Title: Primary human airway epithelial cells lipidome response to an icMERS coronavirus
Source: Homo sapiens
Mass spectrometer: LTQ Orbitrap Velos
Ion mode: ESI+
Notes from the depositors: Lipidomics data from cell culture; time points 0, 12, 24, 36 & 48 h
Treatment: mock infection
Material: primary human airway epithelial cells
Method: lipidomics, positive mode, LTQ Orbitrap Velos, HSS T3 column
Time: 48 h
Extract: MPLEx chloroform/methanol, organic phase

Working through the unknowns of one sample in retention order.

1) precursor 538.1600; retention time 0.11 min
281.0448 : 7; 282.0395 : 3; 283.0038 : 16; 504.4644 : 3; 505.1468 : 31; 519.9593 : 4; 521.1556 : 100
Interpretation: Ranked ion formulas (unconfirmed): C25H27F3N3O5S+ (score 0.49, explains 88%). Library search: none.

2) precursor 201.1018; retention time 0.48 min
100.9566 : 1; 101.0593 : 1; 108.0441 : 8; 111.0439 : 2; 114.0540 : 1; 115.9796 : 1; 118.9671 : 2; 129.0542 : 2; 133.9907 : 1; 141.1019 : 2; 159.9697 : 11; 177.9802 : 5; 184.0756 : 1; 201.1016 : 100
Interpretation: Best ion formula, uncertain: C12H13N2O+.

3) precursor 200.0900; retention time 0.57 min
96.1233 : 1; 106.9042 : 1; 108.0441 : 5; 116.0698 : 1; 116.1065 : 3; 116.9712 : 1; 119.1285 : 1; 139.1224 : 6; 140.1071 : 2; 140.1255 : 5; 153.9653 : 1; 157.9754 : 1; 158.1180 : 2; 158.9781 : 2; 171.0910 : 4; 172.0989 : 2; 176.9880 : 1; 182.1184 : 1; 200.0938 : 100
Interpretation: Low-mass fragments fit 140.1071 C8H14NO+, 119.1285 C4H15N4+, 116.0698 C5H10NO2+, 108.0441 C6H6NO+. Formula: undetermined. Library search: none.

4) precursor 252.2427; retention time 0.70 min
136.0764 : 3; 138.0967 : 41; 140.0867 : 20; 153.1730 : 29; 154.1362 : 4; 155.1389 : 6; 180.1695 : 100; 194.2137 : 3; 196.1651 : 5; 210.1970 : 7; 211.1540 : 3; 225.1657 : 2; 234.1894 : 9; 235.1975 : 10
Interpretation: Best ion formula, uncertain: C15H30N3+. A better scan would help confirm this. Some main peaks are unassigned, so the spectrum may be mixed.

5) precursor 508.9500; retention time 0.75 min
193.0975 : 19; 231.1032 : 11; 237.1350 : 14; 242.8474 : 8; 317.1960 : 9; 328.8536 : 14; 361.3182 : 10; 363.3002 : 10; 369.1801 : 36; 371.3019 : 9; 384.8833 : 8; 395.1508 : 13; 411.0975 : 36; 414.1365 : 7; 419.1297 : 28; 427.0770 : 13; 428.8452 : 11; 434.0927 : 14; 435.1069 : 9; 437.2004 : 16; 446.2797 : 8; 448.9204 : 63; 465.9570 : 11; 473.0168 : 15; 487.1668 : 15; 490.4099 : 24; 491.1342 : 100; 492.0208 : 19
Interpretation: Likely inorganic or metal-containing ion. A better scan would help confirm this. Confidence 0.78.

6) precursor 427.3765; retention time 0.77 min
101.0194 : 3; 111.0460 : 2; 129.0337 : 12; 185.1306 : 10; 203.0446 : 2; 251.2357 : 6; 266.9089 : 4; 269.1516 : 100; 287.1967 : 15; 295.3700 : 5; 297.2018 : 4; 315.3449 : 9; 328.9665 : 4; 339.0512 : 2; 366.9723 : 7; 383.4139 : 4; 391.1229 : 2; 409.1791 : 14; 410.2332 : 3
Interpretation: Best ion formula, uncertain: C26H51O4+. Some main peaks are unassigned, so the spectrum may be mixed.

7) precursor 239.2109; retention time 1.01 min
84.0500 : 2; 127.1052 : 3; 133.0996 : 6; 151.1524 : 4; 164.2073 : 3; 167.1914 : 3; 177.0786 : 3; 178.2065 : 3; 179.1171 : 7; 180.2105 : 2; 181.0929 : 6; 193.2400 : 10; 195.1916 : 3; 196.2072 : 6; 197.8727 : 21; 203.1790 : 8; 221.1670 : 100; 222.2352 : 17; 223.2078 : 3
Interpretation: Composition C14H27N2O+; not identified further. A better scan would help confirm this. Some main peaks are unassigned, so the spectrum may be mixed.

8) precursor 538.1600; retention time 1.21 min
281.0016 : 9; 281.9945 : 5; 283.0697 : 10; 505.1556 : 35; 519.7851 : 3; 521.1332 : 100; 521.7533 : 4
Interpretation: Losses from the precursor: NH3 to 521.1332. Formula: undetermined. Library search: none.

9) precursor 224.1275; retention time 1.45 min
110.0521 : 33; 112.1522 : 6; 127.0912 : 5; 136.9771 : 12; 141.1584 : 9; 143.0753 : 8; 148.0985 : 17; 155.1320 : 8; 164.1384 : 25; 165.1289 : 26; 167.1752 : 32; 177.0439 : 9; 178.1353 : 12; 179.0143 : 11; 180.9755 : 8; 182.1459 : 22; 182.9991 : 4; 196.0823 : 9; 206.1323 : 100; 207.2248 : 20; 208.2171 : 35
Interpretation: Composition C12H18NO3+; not identified further. A better scan would help confirm this. Some main peaks are unassigned, so the spectrum may be mixed.

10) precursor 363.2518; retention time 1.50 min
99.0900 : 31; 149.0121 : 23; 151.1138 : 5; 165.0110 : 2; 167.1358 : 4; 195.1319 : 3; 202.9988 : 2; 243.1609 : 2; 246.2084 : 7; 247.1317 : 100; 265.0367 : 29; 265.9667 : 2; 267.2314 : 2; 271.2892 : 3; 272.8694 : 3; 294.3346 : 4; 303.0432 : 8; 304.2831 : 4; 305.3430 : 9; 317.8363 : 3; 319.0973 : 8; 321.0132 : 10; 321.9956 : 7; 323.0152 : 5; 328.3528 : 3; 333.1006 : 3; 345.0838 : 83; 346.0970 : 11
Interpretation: Best ion formula, uncertain: C22H35O4+. Some main peaks are unassigned, so the spectrum may be mixed.

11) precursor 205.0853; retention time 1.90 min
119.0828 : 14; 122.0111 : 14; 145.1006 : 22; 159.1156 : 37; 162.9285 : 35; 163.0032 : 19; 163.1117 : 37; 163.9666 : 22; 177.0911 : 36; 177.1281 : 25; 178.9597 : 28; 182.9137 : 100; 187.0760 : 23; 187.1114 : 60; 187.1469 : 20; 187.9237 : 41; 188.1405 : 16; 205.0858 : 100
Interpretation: Best ion formula, uncertain: C12H13O3+. This ion alone may not settle the call.

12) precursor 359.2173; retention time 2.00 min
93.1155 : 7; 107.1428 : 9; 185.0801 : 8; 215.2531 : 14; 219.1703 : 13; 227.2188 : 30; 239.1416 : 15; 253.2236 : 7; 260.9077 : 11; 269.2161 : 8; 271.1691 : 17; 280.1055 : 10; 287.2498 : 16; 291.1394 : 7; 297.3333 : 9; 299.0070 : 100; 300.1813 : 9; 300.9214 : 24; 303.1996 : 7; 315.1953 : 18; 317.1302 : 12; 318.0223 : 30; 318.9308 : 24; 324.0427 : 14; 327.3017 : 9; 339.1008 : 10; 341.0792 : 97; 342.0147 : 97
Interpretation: Best ion formula, uncertain: C20H32NaO4+. Some main peaks are unassigned, so the spectrum may be mixed.

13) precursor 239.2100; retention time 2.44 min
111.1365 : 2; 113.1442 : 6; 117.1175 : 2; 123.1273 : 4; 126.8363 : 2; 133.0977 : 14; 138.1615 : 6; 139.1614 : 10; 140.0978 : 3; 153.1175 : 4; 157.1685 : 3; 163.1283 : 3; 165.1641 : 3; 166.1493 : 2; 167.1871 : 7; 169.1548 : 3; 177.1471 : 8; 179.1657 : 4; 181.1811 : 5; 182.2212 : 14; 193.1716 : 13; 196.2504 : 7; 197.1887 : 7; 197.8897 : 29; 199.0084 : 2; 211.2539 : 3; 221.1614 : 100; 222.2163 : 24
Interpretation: Composition C14H27N2O+; not identified further. A better scan would help confirm this. Some main peaks are unassigned, so the spectrum may be mixed.

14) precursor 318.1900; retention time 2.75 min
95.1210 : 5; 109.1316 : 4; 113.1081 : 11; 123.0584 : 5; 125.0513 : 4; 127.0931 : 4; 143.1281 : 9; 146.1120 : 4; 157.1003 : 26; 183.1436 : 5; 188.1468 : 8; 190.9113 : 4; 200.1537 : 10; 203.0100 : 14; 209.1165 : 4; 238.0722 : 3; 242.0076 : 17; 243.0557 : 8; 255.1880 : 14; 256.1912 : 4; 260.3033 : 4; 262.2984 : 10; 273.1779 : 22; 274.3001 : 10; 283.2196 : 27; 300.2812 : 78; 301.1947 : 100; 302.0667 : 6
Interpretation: Low-mass fragments fit 143.1281 C6H15N4+. Formula: undetermined. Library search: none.

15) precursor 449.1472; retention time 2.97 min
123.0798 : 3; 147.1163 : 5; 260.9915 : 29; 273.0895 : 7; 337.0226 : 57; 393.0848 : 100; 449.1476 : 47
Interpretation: Losses from the precursor: C4H8 to 393.0848. Ranked ion formulas (unconfirmed): C20H25N4O6S+ (score 0.49, explains 87%). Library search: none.

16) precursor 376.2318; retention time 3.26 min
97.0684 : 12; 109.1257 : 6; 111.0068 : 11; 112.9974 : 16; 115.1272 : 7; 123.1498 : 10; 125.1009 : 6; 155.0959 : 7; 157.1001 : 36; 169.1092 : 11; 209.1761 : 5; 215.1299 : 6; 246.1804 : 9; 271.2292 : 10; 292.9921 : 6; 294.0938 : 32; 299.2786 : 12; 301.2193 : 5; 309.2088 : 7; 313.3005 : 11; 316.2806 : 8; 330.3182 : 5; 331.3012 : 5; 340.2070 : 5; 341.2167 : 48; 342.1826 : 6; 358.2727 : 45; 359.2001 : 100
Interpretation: Low-mass fragments fit 157.1001 C12H13+, 111.0068 C5H3O3+. Formula: undetermined. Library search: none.

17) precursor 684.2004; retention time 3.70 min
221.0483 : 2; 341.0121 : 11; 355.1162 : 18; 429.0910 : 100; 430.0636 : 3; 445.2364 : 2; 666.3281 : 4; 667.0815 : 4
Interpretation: Likely siloxane background ion. A better scan would help confirm this. Confidence 0.93.

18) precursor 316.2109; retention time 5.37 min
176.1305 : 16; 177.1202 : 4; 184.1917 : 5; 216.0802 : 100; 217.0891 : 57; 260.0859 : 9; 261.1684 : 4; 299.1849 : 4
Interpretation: Best ion formula, uncertain: C16H30NO5+. A better scan would help confirm this. Some main peaks are unassigned, so the spectrum may be mixed.

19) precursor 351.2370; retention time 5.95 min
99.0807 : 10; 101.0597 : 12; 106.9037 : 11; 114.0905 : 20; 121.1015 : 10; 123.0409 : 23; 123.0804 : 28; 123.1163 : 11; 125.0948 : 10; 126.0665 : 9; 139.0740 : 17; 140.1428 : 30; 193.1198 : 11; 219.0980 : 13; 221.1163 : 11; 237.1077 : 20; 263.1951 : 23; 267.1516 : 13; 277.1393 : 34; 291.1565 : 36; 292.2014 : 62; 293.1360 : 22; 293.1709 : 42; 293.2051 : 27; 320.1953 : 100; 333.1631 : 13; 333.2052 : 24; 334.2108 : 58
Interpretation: Losses from the precursor: NH3 to 334.2108, CH5N to 320.1953. Ranked ion formulas (unconfirmed): C18H31N4O3+ (score 0.91, explains 56%). The first would be C18H30N4O3 as [M+H]+. If C18H31N4O3+: fragment formulas: 334.2108 C18H28N3O3+, 320.1953 C17H26N3O3+, 292.2014 C16H26N3O2+, 221.1163 C13H17O3+, 140.1428 C9H18N+, 126.0665 C5H8N3O+, 123.1163 C9H15+, 123.0804 C8H11O+, 121.1015 C9H13+, 114.0905 C6H12NO+, 101.0597 C5H9O2+, 99.0807 C6H11O+. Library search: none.
